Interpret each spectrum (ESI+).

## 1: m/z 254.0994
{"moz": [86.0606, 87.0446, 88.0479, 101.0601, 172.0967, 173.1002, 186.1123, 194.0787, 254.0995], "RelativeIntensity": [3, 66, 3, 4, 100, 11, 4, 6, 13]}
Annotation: Tentatively 2-[acetyl(2-acetyloxyethyl)amino]ethyl acetate, CC(=O)OCCN(CCOC(C)=O)C(C)=O (C10H17NO5, [M+Na]+). Retention time: 338 s.
Possible structures for C10H17NO5 [M+Na]+ (probability): 2-[acetyl(2-acetyloxyethyl)amino]ethyl acetate, CC(=O)OCCN(CCOC(C)=O)C(C)=O: 65% | none of these: 35%
Peaks: 87.0446 C4H7O2+ (C6H10NNaO3 lost) | 172.0967 C8H14NO3+ (C2H3NaO2 lost) | 186.1123 C9H16NO3+ (CHNaO2 lost) | 194.0787 C8H13NNaO3+ (C2H4O2 lost) | 254.0995 C10H17NNaO5+ precursor

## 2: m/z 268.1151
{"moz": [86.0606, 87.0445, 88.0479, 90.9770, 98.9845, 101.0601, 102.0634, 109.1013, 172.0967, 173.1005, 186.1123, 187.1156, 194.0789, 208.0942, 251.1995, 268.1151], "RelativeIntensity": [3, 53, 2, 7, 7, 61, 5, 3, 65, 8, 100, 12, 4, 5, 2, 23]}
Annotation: Ion C11H19NNaO5+, likely [M+Na]+ of C11H19NO5; structure open. This ion alone may not settle the call. Retention time: 338 s.
Peaks: 87.0445 C4H7O2+ (C7H12NNaO3 lost) | 101.0601 C5H9O2+ (C6H10NNaO3 lost) | 172.0967 C8H14NO3+ (C3H5NaO2 lost) | 186.1123 C9H16NO3+ (C2H3NaO2 lost) | 208.0942 C9H15NNaO3+ (C2H4O2 lost) | 268.1151 C11H19NNaO5+ precursor

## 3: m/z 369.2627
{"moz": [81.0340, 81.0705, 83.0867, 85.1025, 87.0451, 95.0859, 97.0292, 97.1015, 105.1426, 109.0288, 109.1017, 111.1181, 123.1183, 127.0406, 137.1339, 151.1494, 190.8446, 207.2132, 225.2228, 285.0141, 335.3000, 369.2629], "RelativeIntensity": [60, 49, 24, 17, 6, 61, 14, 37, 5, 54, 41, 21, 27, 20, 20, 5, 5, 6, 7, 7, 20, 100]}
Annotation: Best ion formula, uncertain: C21H37O5+. This ion alone may not settle the call. Retention time: 342 s.
Peaks: 81.0340 C5H5O+ | 81.0705 C6H9+ | 95.0859 C7H11+ | 97.0292 C5H5O2+ | 97.1015 C7H13+ | 109.0288 C6H5O2+ | 109.1017 C8H13+ | 369.2629 C21H37O5+ precursor

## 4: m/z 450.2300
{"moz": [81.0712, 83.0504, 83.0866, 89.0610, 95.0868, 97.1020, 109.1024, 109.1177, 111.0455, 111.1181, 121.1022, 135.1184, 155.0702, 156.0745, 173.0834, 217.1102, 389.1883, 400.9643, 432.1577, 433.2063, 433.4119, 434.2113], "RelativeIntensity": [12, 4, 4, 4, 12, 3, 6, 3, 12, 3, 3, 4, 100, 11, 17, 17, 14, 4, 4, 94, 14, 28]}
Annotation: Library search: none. Formula candidates: C23H34FN3O3P+ (56% of fragment height). The first would be C23H33FN3O3P as [M+H]+. Fragments with one fitting formula: 155.0702 C8H11O3+. Retention time: 343 s.

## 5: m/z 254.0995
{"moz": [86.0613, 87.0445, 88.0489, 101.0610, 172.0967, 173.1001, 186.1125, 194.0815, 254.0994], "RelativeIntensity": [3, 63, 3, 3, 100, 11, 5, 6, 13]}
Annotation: Tentatively 2-[acetyl(2-acetyloxyethyl)amino]ethyl acetate, CC(=O)OCCN(CCOC(C)=O)C(C)=O (C10H17NO5, [M+Na]+). Class: Carboxylic acids and derivatives. Retention time: 343 s.
Possible structures for C10H17NO5 [M+Na]+ (probability): 2-[acetyl(2-acetyloxyethyl)amino]ethyl acetate, CC(=O)OCCN(CCOC(C)=O)C(C)=O: 65% | none of these: 35%
Peaks: 87.0445 C4H7O2+ (C6H10NNaO3 lost) | 172.0967 C8H14NO3+ (C2H3NaO2 lost) | 186.1125 C9H16NO3+ (CHNaO2 lost) | 194.0815 C10H12NO3+ (H5NaO2 lost) | 254.0994 C10H17NNaO5+ precursor

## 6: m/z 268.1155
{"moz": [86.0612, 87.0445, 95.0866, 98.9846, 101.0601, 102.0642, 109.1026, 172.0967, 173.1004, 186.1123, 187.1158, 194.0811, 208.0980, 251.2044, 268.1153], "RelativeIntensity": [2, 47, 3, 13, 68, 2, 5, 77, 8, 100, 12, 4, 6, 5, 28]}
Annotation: Ion C11H19NNaO5+, likely [M+Na]+ of C11H19NO5; structure open. This ion alone may not settle the call. Retention time: 345 s.
Peaks: 87.0445 C4H7O2+ (C7H12NNaO3 lost) | 101.0601 C5H9O2+ (C6H10NNaO3 lost) | 172.0967 C8H14NO3+ (C3H5NaO2 lost) | 186.1123 C9H16NO3+ (C2H3NaO2 lost) | 194.0811 C10H12NO3+ (CH7NaO2 lost) | 268.1153 C11H19NNaO5+ precursor

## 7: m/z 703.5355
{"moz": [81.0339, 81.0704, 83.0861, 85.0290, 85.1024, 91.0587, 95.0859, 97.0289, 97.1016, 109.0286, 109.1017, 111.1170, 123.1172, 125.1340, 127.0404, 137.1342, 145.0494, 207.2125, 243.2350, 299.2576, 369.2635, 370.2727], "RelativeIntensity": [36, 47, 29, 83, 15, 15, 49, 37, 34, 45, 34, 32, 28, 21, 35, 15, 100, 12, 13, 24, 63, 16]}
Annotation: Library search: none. No formula scored well. Fragments with one fitting formula: 145.0494 C6H9O4+, 123.1172 C9H15+, 111.1170 C8H15+, 109.1017 C8H13+, 109.0286 C6H5O2+, 97.1016 C7H13+, 97.0289 C5H5O2+, 95.0859 C7H11+, 85.0290 C4H5O2+, 81.0704 C6H9+, 81.0339 C5H5O+. Retention time: 347 s.

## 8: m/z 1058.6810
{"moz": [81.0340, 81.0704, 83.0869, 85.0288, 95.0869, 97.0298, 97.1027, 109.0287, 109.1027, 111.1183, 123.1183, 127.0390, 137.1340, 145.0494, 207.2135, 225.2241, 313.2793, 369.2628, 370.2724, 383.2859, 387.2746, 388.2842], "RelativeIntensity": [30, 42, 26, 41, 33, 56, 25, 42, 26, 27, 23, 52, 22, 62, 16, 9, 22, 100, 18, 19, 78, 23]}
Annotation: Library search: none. No formula scored well. Fragments with one fitting formula: 145.0494 C6H9O4+, 127.0390 C6H7O3+, 109.0287 C6H5O2+, 85.0288 C4H5O2+, 81.0704 C6H9+, 81.0340 C5H5O+. Retention time: 348 s.

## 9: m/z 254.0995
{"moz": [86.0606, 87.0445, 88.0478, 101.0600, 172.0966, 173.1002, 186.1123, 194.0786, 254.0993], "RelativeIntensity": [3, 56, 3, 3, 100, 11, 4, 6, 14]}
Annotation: Tentatively 2-[acetyl(2-acetyloxyethyl)amino]ethyl acetate, CC(=O)OCCN(CCOC(C)=O)C(C)=O (C10H17NO5, [M+Na]+). Retention time: 350 s.
Possible structures for C10H17NO5 [M+Na]+ (probability): 2-[acetyl(2-acetyloxyethyl)amino]ethyl acetate, CC(=O)OCCN(CCOC(C)=O)C(C)=O: 65% | none of these: 35%
Peaks: 87.0445 C4H7O2+ (C6H10NNaO3 lost) | 172.0966 C8H14NO3+ (C2H3NaO2 lost) | 186.1123 C9H16NO3+ (CHNaO2 lost) | 194.0786 C8H13NNaO3+ (C2H4O2 lost) | 254.0993 C10H17NNaO5+ precursor

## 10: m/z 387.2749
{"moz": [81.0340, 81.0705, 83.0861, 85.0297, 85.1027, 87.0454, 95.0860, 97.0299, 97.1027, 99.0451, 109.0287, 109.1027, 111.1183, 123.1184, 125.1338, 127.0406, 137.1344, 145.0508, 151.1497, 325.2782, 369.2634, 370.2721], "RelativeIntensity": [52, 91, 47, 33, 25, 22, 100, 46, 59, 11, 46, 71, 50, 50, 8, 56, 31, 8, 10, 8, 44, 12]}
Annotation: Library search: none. No formula scored well. Fragments with one fitting formula: 145.0508 C7H5N4+, 109.0287 C6H5O2+, 95.0860 C7H11+, 83.0861 C6H11+, 81.0705 C6H9+, 81.0340 C5H5O+. Retention time: 352 s.

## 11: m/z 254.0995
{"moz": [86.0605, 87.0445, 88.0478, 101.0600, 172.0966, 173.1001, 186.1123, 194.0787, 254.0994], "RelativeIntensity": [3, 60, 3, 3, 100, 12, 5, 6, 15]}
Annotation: Tentatively 2-[acetyl(2-acetyloxyethyl)amino]ethyl acetate, CC(=O)OCCN(CCOC(C)=O)C(C)=O (C10H17NO5, [M+Na]+). Class: Carboxylic acids and derivatives. Retention time: 356 s.
Possible structures for C10H17NO5 [M+Na]+ (probability): 2-[acetyl(2-acetyloxyethyl)amino]ethyl acetate, CC(=O)OCCN(CCOC(C)=O)C(C)=O: 65% | none of these: 35%
Peaks: 87.0445 C4H7O2+ (C6H10NNaO3 lost) | 172.0966 C8H14NO3+ (C2H3NaO2 lost) | 186.1123 C9H16NO3+ (CHNaO2 lost) | 194.0787 C8H13NNaO3+ (C2H4O2 lost) | 254.0994 C10H17NNaO5+ precursor

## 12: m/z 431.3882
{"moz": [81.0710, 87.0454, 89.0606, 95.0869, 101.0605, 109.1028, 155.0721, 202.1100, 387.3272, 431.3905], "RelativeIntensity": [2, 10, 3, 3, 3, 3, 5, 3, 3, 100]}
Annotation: Best ion formula, uncertain: C29H51O2+. Retention time: 356 s.

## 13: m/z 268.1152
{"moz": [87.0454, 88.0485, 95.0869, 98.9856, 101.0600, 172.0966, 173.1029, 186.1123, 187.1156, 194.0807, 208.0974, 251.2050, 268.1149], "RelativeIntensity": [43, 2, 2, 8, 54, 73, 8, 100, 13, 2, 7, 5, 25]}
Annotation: Ion C11H19NNaO5+, likely [M+Na]+ of C11H19NO5; structure open. This ion alone may not settle the call. Retention time: 357 s.
Peaks: 101.0600 C5H9O2+ (C6H10NNaO3 lost) | 172.0966 C8H14NO3+ (C3H5NaO2 lost) | 186.1123 C9H16NO3+ (C2H3NaO2 lost) | 208.0974 C11H14NO3+ (H5NaO2 lost) | 268.1149 C11H19NNaO5+ precursor

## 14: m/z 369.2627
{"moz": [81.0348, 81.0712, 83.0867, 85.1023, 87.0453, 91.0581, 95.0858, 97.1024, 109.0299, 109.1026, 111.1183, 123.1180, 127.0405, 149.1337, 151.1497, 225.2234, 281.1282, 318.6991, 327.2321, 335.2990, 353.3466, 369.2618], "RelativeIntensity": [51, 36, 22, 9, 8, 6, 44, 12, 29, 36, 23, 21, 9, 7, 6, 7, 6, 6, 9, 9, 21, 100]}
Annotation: Best ion formula, uncertain: C21H37O5+. This ion alone may not settle the call. Retention time: 357 s.

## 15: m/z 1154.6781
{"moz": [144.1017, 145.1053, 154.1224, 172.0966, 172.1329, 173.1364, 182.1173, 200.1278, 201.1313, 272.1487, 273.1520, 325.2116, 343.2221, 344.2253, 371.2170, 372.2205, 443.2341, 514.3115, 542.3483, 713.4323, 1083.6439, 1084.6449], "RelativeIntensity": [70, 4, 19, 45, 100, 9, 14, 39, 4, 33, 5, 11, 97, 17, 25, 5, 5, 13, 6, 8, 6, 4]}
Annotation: Ion C56H96N7O18+, likely [M+NH4]+ of C56H92N6O18; structure open. Retention time: 359 s.
Peaks: 144.1017 C7H14NO2+ | 154.1224 C9H16NO+ | 172.0966 C8H14NO3+ | 172.1329 C9H18NO2+ | 182.1173 C10H16NO2+ | 200.1278 C10H18NO3+ | 272.1487 C13H22NO5+ | 325.2116 C17H29N2O4+ | 343.2221 C17H31N2O5+ | 371.2170 C18H31N2O6+ | 1083.6439 C53H91N6O17+ (C3H5NO lost)

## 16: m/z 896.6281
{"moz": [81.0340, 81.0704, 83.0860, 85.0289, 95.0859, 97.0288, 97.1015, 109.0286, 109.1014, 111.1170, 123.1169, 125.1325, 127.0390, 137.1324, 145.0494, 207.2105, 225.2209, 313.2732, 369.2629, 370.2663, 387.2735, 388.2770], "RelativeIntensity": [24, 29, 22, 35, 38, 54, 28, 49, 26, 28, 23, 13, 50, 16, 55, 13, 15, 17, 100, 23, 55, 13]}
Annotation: Ion C46H90NO15+, likely [M+NH4]+ of C46H86O15; structure open. Retention time: 360 s.
Peaks: 81.0340 C5H5O+ | 81.0704 C6H9+ | 83.0860 C6H11+ | 85.0289 C4H5O2+ | 95.0859 C7H11+ | 97.0288 C5H5O2+ | 97.1015 C7H13+ | 109.0286 C6H5O2+ | 109.1014 C8H13+ | 111.1170 C8H15+ | 123.1169 C9H15+ | 125.1325 C9H17+ | 127.0390 C6H7O3+ | 137.1324 C10H17+ | 145.0494 C6H9O4+ | 207.2105 C15H27+ | 225.2209 C15H29O+ | 313.2732 C19H37O3+ | 369.2629 C21H37O5+ | 387.2735 C21H39O6+

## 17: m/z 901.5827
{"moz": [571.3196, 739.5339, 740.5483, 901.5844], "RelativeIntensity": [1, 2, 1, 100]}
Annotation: Ion C46H86NaO15+, likely [M+Na]+ of C46H86O15; structure open. This ion alone may not settle the call. Retention time: 366 s.
Peaks: 739.5339 C40H76NaO10+ (C6H10O5 lost) | 901.5844 C46H86NaO15+ precursor

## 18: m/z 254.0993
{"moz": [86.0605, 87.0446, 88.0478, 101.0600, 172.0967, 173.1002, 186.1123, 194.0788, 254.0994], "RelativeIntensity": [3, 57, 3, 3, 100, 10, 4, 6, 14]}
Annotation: Tentatively 2-[acetyl(2-acetyloxyethyl)amino]ethyl acetate, CC(=O)OCCN(CCOC(C)=O)C(C)=O (C10H17NO5, [M+Na]+). Retention time: 367 s.
Possible structures for C10H17NO5 [M+Na]+ (probability): 2-[acetyl(2-acetyloxyethyl)amino]ethyl acetate, CC(=O)OCCN(CCOC(C)=O)C(C)=O: 65% | none of these: 35%
Peaks: 87.0446 C4H7O2+ (C6H10NNaO3 lost) | 172.0967 C8H14NO3+ (C2H3NaO2 lost) | 186.1123 C9H16NO3+ (CHNaO2 lost) | 194.0788 C8H13NNaO3+ (C2H4O2 lost) | 254.0994 C10H17NNaO5+ precursor

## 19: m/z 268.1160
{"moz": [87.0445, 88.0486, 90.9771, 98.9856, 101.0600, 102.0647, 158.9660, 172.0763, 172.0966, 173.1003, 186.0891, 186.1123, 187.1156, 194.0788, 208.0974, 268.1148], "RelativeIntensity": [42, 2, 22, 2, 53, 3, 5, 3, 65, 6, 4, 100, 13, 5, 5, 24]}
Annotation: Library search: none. No formula scored well. Fragments with one fitting formula: 172.0966 C8H14NO3+, 101.0600 C5H9O2+, 87.0445 C4H7O2+. Retention time: 368 s.

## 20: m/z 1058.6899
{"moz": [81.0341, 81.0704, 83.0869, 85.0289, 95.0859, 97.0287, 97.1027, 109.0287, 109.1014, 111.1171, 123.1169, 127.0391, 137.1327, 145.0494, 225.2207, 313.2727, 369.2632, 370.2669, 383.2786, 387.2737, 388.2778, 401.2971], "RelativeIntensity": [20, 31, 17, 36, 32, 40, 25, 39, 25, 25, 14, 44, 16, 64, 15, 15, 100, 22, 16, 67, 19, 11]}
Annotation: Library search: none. No formula scored well. Fragments with one fitting formula: 145.0494 C6H9O4+, 137.1327 C10H17+, 127.0391 C6H7O3+, 123.1169 C9H15+, 111.1171 C8H15+, 109.1014 C8H13+, 109.0287 C6H5O2+, 97.0287 C5H5O2+, 95.0859 C7H11+, 85.0289 C4H5O2+, 81.0704 C6H9+. Retention time: 368 s.

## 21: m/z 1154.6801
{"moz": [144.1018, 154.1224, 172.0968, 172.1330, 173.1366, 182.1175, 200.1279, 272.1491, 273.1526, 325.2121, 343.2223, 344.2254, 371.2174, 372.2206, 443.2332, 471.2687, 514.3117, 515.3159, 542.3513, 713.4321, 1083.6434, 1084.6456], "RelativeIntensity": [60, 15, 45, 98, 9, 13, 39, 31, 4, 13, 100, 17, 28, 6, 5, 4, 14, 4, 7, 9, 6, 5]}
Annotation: Ion C56H96N7O18+, likely [M+NH4]+ of C56H92N6O18; structure open. Retention time: 369 s.
Peaks: 144.1018 C7H14NO2+ | 154.1224 C9H16NO+ | 172.0968 C8H14NO3+ | 172.1330 C9H18NO2+ | 182.1175 C10H16NO2+ | 200.1279 C10H18NO3+ | 272.1491 C13H22NO5+ | 325.2121 C17H29N2O4+ | 343.2223 C17H31N2O5+ | 371.2174 C18H31N2O6+ | 1083.6434 C53H91N6O17+ (C3H5NO lost)

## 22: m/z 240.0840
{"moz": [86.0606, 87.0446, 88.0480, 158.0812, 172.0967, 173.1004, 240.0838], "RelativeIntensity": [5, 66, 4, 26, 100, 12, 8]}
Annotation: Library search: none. Formula candidates: C9H15NNaO5+ (76% of fragment height). Fragments with one fitting formula: 172.0967 C8H14NO3+, 158.0812 C7H12NO3+, 87.0446 C4H7O2+. Retention time: 370 s.

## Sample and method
Source: Rothia sp.
MS platform: Q-Exactive
Preparation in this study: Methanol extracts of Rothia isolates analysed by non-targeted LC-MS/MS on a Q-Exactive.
Strain: isolate 32
Extract: methanol
Dataset: Rothia Isolates
Accession: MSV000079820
